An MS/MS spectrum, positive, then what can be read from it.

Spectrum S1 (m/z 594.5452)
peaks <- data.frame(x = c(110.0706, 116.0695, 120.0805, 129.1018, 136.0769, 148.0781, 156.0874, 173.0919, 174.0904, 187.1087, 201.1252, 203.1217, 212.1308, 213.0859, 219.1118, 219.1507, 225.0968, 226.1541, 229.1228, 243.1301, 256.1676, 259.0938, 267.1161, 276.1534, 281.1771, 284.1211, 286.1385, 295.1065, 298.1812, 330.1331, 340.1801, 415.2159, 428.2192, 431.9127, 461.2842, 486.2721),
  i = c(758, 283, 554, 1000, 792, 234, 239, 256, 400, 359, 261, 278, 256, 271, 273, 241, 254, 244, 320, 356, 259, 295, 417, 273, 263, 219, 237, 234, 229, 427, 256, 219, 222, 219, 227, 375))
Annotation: Small ions: 116.0695 C5H10NO2+, 110.0706 C5H8N3+. Eluted at 303 s.

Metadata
Sample origin: Homo sapiens
Acquired on: maXis
Method: aqueous extract, maXis
Material: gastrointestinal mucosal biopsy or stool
Project: Human dataset
